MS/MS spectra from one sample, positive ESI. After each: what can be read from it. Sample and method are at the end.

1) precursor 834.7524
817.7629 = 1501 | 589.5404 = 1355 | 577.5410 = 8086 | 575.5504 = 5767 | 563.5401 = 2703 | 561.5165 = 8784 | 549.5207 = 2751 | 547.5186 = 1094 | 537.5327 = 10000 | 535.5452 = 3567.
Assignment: Tentative composition C52H100NO6+. Eluted at 27.4 min.

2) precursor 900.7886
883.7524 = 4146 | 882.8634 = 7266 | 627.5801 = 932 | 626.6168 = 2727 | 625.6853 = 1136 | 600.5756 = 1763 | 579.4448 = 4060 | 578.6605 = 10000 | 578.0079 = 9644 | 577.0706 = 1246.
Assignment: Tentative composition C57H104NO6+. The selected precursor is its M+2 isotope peak. Eluted at 27.4 min.

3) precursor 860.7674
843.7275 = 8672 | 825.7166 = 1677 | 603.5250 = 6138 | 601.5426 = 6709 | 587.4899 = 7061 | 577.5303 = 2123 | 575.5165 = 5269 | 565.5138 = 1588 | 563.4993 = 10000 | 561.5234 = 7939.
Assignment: Ion formula C54H102NO6+; adduct and structure open. Eluted at 27.4 min.

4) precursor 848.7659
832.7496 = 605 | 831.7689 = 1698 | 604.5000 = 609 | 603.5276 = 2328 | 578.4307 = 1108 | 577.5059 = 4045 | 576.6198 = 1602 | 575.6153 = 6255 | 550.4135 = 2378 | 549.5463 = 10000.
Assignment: Tentative composition C53H102NO6+. Eluted at 27.4 min.
Peak assignments: 577.5059 = C36H67NO4+•; 831.7689 = C53H101NO5+•

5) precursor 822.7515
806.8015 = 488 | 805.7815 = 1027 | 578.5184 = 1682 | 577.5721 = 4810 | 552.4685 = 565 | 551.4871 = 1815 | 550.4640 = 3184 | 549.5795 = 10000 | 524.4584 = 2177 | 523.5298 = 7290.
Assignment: Tentative composition C51H100NO6+. Eluted at 27.4 min.

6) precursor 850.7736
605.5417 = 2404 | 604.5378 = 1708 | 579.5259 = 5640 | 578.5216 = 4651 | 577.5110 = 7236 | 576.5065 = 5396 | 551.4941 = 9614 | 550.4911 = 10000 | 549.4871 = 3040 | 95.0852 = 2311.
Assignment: Tentative composition C53H102NO6+. The selected precursor is its M+2 isotope peak. Eluted at 27.4 min.

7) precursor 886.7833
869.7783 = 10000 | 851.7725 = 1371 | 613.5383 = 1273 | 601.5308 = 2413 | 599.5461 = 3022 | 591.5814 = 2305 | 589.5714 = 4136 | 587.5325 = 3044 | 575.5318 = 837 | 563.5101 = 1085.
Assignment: Tentative composition C56H104NO6+. Eluted at 27.5 min.

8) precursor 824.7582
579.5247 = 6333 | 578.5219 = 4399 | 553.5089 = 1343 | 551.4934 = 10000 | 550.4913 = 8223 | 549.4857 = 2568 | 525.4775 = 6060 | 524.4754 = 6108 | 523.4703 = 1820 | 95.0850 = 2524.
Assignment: Tentative composition C51H100NO6+. The selected precursor is its M+2 isotope peak. Eluted at 27.5 min.

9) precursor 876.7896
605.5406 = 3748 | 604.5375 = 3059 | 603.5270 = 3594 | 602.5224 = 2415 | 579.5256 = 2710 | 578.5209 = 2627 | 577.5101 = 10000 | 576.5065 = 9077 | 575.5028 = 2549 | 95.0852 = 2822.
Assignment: Ion formula C55H104NO6+; adduct and structure open. The selected precursor is its M+2 isotope peak. Eluted at 27.5 min.

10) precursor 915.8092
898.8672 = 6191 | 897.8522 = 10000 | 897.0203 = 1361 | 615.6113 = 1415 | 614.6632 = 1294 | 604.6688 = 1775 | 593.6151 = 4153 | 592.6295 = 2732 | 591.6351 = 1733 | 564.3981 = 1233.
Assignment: Tentative composition C57H107N2O6+. This ion alone may not settle the call. Eluted at 27.5 min.

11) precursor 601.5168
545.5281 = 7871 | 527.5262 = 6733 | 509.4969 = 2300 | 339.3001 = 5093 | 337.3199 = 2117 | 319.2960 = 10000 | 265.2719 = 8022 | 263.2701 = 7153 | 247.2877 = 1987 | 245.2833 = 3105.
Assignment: Tentative composition C39H69O4+. Much of the strong signal is not assigned to this ion. Eluted at 27.5 min.

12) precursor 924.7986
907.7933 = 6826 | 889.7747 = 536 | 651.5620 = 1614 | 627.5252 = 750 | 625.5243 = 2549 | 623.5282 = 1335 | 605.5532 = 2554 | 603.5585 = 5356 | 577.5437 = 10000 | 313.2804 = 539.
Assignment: Tentative composition C59H106NO6+. Eluted at 27.6 min.
Peak assignments: 603.5585 = C39H73NO3+•; 605.5532 = C42H71NO+•; 623.5282 = C41H69NO3+•

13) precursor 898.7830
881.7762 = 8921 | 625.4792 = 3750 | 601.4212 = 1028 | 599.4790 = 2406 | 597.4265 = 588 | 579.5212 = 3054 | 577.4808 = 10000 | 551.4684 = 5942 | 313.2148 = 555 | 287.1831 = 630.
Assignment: Tentative composition C57H104NO6+. Eluted at 27.6 min.
Peak assignments: 313.2148 = C21H29O2+; 551.4684 = C34H63O5+; 577.4808 = C36H65O5+

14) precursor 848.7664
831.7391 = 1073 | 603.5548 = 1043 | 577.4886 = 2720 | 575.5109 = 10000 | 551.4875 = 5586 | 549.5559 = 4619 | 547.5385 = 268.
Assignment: Ion formula C53H102NO6+; adduct and structure open. Eluted at 27.6 min.

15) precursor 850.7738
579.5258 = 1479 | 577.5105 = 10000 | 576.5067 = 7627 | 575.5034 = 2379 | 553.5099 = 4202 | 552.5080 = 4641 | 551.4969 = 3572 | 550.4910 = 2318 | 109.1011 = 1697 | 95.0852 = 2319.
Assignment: Ion formula C53H102NO6+; adduct and structure open. The selected precursor is its M+2 isotope peak. Eluted at 27.6 min.

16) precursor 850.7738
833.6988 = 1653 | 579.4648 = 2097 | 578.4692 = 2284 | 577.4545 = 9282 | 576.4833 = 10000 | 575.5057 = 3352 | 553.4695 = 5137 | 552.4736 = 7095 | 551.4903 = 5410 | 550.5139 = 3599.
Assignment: Tentative composition C53H102NO6+. The selected precursor is its M+2 isotope peak. Eluted at 27.6 min.

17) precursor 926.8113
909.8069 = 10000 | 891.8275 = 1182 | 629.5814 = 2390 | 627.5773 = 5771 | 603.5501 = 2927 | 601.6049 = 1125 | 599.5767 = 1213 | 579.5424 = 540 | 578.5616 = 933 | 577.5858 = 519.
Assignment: Ion formula C59H108NO6+; adduct and structure open. A better scan would help confirm this. Eluted at 27.6 min.

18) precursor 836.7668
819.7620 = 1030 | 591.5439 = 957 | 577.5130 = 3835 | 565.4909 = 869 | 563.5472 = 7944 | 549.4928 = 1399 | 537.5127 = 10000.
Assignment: Tentative composition C52H102NO6+. A better scan would help confirm this. Eluted at 27.7 min.

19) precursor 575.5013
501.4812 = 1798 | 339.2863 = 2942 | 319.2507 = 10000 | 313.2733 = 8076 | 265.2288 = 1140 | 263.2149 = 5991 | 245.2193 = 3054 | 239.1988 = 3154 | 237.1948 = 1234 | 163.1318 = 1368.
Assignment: Tentative composition C37H67O4+. A better scan would help confirm this. Much of the strong signal is not assigned to this ion. Eluted at 27.7 min.

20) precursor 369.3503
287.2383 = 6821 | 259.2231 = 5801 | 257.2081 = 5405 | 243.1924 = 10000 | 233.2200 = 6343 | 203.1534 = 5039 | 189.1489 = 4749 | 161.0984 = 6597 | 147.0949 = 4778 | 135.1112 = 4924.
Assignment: Ion formula C27H45+; adduct and structure open. A better scan would help confirm this. Much of the strong signal is not assigned to this ion. Eluted at 27.7 min.

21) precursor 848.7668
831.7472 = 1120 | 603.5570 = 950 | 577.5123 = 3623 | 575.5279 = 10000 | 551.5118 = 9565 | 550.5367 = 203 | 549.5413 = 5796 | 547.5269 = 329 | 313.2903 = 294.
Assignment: Ion formula C53H102NO6+; adduct and structure open. A better scan would help confirm this. Eluted at 27.7 min.

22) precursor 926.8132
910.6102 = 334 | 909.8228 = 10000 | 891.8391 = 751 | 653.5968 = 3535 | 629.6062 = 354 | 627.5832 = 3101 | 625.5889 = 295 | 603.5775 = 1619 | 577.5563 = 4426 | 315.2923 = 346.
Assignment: Tentative composition C59H108NO6+. A better scan would help confirm this. Eluted at 27.8 min.

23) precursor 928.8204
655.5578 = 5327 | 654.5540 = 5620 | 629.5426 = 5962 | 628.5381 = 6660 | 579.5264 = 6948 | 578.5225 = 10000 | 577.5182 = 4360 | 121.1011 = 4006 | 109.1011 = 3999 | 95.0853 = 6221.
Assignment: Ion formula C59H108NO6+; adduct and structure open. Class: Glycerolipids. The selected precursor is its M+2 isotope peak. Eluted at 27.8 min.

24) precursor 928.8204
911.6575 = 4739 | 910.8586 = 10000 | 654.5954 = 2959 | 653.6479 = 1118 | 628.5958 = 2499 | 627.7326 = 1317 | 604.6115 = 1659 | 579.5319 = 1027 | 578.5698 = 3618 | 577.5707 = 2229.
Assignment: Tentative composition C59H108NO6+. The selected precursor is its M+2 isotope peak. Eluted at 27.8 min.

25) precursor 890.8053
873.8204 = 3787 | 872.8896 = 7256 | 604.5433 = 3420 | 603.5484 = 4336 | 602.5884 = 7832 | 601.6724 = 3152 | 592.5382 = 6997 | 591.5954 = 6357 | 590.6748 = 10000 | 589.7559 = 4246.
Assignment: Tentative composition C56H106NO6+. The selected precursor is its M+2 isotope peak. Eluted at 27.8 min.

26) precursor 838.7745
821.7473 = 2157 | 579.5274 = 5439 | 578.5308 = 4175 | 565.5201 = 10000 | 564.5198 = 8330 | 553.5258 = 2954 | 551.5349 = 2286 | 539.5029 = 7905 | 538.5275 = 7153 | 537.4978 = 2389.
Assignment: Ion formula C52H102NO6+; adduct and structure open. The selected precursor is its M+2 isotope peak. Eluted at 27.8 min.

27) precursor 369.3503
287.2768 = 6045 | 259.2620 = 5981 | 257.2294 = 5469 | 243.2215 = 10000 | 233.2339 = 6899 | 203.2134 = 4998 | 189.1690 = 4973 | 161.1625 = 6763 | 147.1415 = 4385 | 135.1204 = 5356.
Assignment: Ion formula C27H45+; adduct and structure open. A better scan would help confirm this. Much of the strong signal is not assigned to this ion. Eluted at 27.8 min.

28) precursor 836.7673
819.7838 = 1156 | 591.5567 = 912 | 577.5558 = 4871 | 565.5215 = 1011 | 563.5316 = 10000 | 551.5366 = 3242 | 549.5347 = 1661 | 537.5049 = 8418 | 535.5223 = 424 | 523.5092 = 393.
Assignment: Tentative composition C52H102NO6+. Eluted at 27.8 min.

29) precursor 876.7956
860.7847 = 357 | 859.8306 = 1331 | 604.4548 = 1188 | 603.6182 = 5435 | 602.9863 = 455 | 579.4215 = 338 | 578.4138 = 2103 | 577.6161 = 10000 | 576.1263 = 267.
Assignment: Ion formula C55H106NO6+; adduct and structure open. A better scan would help confirm this. Eluted at 27.9 min.

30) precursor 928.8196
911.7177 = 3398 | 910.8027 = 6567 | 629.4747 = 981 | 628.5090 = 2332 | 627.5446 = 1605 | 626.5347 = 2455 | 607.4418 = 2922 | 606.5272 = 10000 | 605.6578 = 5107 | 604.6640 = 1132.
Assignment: Ion formula C59H108NO6+; adduct and structure open. The selected precursor is its M+2 isotope peak. Eluted at 27.9 min.

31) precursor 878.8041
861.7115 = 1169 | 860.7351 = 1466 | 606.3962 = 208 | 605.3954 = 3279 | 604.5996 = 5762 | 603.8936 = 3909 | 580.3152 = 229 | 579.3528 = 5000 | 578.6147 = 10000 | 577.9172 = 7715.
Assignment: Tentative composition C55H106NO6+. The selected precursor is its M+2 isotope peak. Eluted at 27.9 min.

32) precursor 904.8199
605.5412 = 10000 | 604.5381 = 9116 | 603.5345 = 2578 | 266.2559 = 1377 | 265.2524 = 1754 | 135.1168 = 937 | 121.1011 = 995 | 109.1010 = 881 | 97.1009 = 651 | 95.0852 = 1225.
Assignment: Tentative composition C57H108NO6+. The selected precursor is its M+2 isotope peak. Eluted at 27.9 min.

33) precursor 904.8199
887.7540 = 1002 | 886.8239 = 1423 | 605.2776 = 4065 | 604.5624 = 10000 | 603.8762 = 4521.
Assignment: Ion formula C57H108NO6+; adduct and structure open. The selected precursor is its M+2 isotope peak. Eluted at 27.9 min.

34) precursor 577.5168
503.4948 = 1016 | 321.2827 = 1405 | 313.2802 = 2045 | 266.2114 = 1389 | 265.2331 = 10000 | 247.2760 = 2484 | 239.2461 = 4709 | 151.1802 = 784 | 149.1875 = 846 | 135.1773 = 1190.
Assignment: Ion formula C37H69O4+; adduct and structure open. A better scan would help confirm this. Much of the strong signal is not assigned to this ion. Eluted at 27.9 min.

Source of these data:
Source: Homo sapiens
Preparation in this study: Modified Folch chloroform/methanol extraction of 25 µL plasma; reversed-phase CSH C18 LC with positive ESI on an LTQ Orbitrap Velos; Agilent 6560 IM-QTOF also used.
Material: plasma
Extract: modified Folch chloroform/methanol
Method: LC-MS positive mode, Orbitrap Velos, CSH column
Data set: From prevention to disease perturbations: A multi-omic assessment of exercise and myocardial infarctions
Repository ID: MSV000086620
